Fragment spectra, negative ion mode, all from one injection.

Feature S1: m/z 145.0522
above 50% of base peak: 118.0412 [C6H4N3- loss of HCN],145.0521 [precursor]
15-50%: 57.0744,104.1084
Assignment: Likely formula C7H6N4 ([M-H]-, ion C7H5N4-). Estimated probability 0.90. Eluted at 0.3 min. Collision energy 77.

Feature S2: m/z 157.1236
above 50% of base peak: 59.0140 [C2H3O2- loss of C7H14],157.1242 [precursor]
15-50%: 67.7515,89.5408
Assignment: Likely formula C9H18O2 ([M-H]-, ion C9H17O2-). A better scan would help confirm this. Estimated probability 0.92. The spectrum may be mixed. Eluted at 0.3 min. Collision energy 77.
Chance of each structure for C9H18O2 [M-H]-: 3,5,5-trimethyl-hexanoic acid, CC(CC(=O)O)CC(C)(C)C 0.16; not listed 0.84

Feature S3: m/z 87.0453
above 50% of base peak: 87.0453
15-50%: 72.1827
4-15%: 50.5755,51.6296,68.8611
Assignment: Best ion formula, uncertain: C4H7O2-. A better scan would help confirm this. Eluted at 0.3 min. Collision energy 77.

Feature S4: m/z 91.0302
above 50% of base peak: 91.0301 [precursor]
15-50%: 50.0038 [C3N- loss of C2H3N]
4-15%: 59.8285,64.0198 [C4H2N- loss of HCN],67.8755,76.3670
Assignment: Likely formula C5H4N2 ([M-H]-, ion C5H3N2-). Estimated probability 0.98. Eluted at 0.4 min. Collision energy 77.
Chance of each structure for C5H4N2 [M-H]-: Pyrrole-2-carbonitrile, N#Cc1ccc[nH]1 0.11; 1H-pyrrole-3-carbonitrile, N#Cc1cc[nH]c1 0.07; pent-2-enedinitrile, N#CC=CCC#N 0.03; not listed 0.79

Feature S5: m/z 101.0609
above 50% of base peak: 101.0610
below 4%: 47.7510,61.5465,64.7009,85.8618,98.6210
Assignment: The ion is C5H9O2-. A better scan would help confirm this. Eluted at 0.3 min. Collision energy 77.

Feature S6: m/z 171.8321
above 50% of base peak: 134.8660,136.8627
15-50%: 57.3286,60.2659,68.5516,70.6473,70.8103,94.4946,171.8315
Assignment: Likely inorganic or metal-containing ion. A better scan would help confirm this. Estimated probability 0.78. The spectrum may be mixed. Eluted at 0.3 min. Collision energy 77.

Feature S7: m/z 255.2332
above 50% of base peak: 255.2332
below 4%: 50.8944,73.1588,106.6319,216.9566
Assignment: The ion is C16H31O2-. A better scan would help confirm this. Eluted at 0.3 min. Collision energy 77.

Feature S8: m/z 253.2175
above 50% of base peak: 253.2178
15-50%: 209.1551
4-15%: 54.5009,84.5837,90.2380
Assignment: The ion is C16H29O2-. A better scan would help confirm this. Eluted at 0.3 min. Collision energy 77.

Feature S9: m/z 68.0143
above 50% of base peak: 50.0038 [C3N- loss of H2O],68.0143 [precursor]
4-15%: 49.9396,51.6125
Assignment: Likely formula C3H3NO ([M-H]-, ion C3H2NO-). A better scan would help confirm this. Estimated probability 0.86. Eluted at 0.3 min. Collision energy 77.

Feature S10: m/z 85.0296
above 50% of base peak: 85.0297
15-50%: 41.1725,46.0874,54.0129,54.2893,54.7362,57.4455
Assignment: The ion is C4H5O2-. A better scan would help confirm this. Much of the strong signal is not assigned to this ion. Eluted at 0.3 min. Collision energy 77.

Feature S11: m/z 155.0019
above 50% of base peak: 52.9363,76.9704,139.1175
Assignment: Best ion formula, uncertain: C3H7O5S-. A better scan would help confirm this. Eluted at 0.3 min. Collision energy 77.

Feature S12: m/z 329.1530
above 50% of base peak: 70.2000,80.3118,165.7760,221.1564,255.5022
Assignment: The ion is C17H26ClO4-. This ion alone may not settle the call. Much of the strong signal is not assigned to this ion. Eluted at 0.3 min. Collision energy 77.

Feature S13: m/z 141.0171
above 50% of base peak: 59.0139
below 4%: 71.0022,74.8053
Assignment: Probably not a sample metabolite as such: salt cluster ion, C4H6O4Na-. A better scan would help confirm this. Estimated probability 0.95. Eluted at 0.3 min. Collision energy 77.

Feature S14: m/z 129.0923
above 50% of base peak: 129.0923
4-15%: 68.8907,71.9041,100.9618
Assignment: The ion is C7H13O2-. Eluted at 0.3 min. Collision energy 77.

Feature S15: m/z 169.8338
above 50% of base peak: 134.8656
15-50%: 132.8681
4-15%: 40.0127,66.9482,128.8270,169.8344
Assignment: Likely inorganic or metal-containing ion. A better scan would help confirm this. Estimated probability 0.78. Eluted at 0.3 min. Collision energy 77.

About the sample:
Source: Escherichia coli
Mass spectrometer: Thermo Orbitrap Exploris 240
Preparation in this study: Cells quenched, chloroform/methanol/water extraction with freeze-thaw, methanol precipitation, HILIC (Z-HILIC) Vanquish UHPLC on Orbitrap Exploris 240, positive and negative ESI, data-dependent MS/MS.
Strain: clinical isolate
Time: 4 h
Material: bacterial cell pellet
Dose: 4x MIC
Study: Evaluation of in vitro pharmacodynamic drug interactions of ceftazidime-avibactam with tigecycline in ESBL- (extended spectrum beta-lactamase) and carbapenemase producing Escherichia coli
